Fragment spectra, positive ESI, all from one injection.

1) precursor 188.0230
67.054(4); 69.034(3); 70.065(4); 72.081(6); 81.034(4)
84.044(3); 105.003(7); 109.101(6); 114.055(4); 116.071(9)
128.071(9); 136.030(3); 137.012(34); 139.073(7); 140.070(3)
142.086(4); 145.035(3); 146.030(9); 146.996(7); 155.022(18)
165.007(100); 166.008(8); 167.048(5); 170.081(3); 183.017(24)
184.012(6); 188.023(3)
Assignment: Not annotated. RT 18 s.

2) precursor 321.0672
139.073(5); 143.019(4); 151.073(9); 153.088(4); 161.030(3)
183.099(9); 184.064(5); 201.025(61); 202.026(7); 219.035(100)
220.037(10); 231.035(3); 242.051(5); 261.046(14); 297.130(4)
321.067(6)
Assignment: Candidate ion formulas, none certain: C16H14N2NaO2S+ (84% of fragment height). Precursor loses C2H4O2 to 261.046. RT 18 s.

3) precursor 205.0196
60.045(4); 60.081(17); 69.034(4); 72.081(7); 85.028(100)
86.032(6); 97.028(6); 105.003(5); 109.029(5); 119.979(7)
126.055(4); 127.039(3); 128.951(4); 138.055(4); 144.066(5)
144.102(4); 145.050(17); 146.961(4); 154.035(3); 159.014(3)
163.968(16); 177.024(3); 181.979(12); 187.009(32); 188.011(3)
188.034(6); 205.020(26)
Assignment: Candidate ion formulas, none certain: C6H10N2O2PS+ (53% of fragment height). Precursor loses H2O to 187.009. RT 20 s.

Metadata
Species: Alternaria
Instrument: Q Exactive
Study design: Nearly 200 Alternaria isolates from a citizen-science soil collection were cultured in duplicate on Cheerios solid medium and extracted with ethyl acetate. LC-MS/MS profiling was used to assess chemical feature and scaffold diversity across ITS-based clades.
Extract: ethyl acetate
Time: 3 weeks
Method: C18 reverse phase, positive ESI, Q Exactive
Material: fungal culture extract
Dataset: Chemical and Genetic Fungal Diversity
Tags: LCMS, ALTERNARIA
Accession: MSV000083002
